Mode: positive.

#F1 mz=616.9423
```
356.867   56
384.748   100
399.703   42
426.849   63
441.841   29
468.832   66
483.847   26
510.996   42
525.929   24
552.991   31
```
Likely inorganic or metal-containing ion. (p = 0.65). Elutes at 1057 s.

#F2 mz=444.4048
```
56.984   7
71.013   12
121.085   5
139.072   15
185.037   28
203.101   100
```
Ion formula probably C26H54NO4+. This scan alone may not settle the call. Much of the strong signal is not assigned to this ion. Elutes at 1058 s.

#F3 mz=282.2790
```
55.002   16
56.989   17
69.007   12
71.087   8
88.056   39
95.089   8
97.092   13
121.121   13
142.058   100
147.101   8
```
Ion formula probably C18H36NO+. Much of the strong signal is not assigned to this ion. Elutes at 1058 s.

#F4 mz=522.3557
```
184.060   100 C8H10NO4+
185.068   21 C8H11NO4+•
365.229   15
381.384   8
403.305   9
463.335   69
505.355   20
```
Ion formula probably C26H53NO7P+. (p = 0.57). Elutes at 1058 s.

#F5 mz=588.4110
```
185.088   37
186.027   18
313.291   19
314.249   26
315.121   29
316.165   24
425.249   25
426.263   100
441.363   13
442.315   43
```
Ion formula probably C31H58NO9+. Another ion of the same compound would help confirm this. Elutes at 1058 s.

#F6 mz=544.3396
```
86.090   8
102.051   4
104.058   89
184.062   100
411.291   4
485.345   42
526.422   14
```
Ion formula probably C26H52NNaO7P+. Another ion of the same compound would help confirm this. Elutes at 1058 s.

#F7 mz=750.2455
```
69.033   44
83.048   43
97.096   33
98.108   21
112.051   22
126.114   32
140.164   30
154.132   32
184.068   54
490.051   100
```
No formula scored well. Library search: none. Elutes at 1058 s.

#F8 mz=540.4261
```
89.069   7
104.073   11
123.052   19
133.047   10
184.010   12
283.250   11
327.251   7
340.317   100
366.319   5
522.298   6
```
Ion formula probably C31H58NO6+. Elutes at 1058 s.

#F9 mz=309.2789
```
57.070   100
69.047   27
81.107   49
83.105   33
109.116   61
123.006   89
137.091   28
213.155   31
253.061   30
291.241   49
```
The ion is C20H37O2+. Elutes at 1059 s.

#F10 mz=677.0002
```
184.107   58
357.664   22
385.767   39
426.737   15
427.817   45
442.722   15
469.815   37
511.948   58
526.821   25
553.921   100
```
Likely inorganic or metal-containing ion. (p = 0.65). Elutes at 1059 s.

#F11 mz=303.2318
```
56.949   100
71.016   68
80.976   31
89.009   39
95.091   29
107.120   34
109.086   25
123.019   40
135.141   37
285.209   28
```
Ion formula probably C20H31O2+. Much of the strong signal is not assigned to this ion. Elutes at 1059 s.

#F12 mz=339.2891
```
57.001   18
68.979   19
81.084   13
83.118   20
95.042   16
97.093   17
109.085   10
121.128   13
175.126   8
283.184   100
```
The ion is C21H39O3+. This scan alone may not settle the call. Much of the strong signal is not assigned to this ion. Elutes at 1059 s.

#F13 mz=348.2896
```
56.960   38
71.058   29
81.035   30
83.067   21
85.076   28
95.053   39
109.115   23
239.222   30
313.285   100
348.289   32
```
Ion formula probably C22H38NO2+. Much of the strong signal is not assigned to this ion. Elutes at 1059 s.

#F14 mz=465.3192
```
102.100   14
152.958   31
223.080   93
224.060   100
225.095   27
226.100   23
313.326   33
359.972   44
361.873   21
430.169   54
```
Likely siloxane background ion. This scan alone may not settle the call. (p = 0.91). Elutes at 1059 s.

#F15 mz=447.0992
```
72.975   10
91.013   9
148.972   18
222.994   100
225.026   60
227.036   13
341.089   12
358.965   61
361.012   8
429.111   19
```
Likely siloxane background ion. This scan alone may not settle the call. (p = 0.93). Elutes at 1059 s.

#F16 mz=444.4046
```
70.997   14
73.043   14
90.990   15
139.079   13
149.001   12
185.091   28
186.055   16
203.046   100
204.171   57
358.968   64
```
Ion formula probably C26H54NO4+. Much of the strong signal is not assigned to this ion. Elutes at 1059 s.

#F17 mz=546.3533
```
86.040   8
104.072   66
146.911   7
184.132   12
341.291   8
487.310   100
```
Ion formula probably C26H54NNaO7P+. This scan alone may not settle the call. Elutes at 1060 s.

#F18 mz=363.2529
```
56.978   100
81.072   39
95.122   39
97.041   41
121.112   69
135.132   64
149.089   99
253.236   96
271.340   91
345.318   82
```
Ion formula probably C22H35O4+. Much of the strong signal is not assigned to this ion. Elutes at 1060 s.

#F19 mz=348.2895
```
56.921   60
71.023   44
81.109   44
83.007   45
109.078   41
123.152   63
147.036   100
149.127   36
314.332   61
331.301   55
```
Ion formula probably C22H38NO2+. Much of the strong signal is not assigned to this ion. Elutes at 1060 s.

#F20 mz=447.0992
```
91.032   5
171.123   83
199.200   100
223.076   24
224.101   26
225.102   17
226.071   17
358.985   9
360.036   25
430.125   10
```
Likely siloxane background ion. This scan alone may not settle the call. (p = 0.93). Elutes at 1060 s.

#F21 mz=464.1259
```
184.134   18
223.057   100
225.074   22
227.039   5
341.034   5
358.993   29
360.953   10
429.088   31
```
Likely siloxane background ion. This scan alone may not settle the call. (p = 0.93). Elutes at 1060 s.

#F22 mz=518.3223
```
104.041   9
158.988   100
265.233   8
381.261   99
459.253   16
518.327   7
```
Ion formula probably C24H50NNaO7P+. This scan alone may not settle the call. Elutes at 1061 s.

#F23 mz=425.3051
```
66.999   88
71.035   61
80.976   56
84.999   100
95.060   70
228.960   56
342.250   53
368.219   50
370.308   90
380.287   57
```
Ion formula probably C28H41O3+. This scan alone may not settle the call. Much of the strong signal is not assigned to this ion. Elutes at 1061 s.

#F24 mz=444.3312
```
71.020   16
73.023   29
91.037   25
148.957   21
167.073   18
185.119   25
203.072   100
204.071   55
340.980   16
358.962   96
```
The ion is C24H46NO6+. This scan alone may not settle the call. Much of the strong signal is not assigned to this ion. Elutes at 1061 s.

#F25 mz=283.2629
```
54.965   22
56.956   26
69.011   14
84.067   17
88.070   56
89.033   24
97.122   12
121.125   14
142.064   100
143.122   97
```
Ion formula probably C18H35O2+. Much of the strong signal is not assigned to this ion. Elutes at 1061 s.

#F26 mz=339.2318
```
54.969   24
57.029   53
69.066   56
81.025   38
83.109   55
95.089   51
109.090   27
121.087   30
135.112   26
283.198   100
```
No formula scored well. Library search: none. Elutes at 1062 s.

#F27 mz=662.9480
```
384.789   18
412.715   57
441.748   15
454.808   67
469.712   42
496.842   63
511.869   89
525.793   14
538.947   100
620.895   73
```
Likely inorganic or metal-containing ion. (p = 0.65). Elutes at 1062 s.

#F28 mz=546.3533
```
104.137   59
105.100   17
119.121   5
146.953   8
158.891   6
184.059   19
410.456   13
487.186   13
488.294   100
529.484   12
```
Ion formula probably C26H54NNaO7P+. Much of the strong signal is not assigned to this ion. Elutes at 1062 s.

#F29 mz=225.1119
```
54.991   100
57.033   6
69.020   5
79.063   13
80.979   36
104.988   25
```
The ion is C12H17O4+. This scan alone may not settle the call. Elutes at 1063 s.

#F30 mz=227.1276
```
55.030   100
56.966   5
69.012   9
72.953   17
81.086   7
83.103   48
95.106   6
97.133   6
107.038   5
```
The ion is C12H19O4+. This scan alone may not settle the call. Much of the strong signal is not assigned to this ion. Elutes at 1063 s.

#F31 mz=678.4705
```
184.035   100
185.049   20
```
Ion formula probably C35H69NO9P+. Another ion of the same compound would help confirm this. Elutes at 1063 s.

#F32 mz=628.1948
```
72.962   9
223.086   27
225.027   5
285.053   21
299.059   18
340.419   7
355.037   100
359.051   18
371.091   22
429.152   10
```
Likely siloxane background ion. This scan alone may not settle the call. (p = 0.93). Elutes at 1063 s.

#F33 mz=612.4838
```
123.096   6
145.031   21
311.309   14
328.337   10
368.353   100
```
Ion formula probably C35H66NO7+. This scan alone may not settle the call. Elutes at 1064 s.

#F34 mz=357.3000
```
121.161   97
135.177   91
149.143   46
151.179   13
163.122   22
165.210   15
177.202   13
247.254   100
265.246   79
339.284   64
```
Ion formula probably C21H41O4+. Much of the strong signal is not assigned to this ion. Elutes at 1064 s.

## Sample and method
Sample origin: Homo sapiens
MS platform: Orbitrap Eclipse
Material: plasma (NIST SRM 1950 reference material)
Method: MS/MS in quadrupole linear ion trap
Project: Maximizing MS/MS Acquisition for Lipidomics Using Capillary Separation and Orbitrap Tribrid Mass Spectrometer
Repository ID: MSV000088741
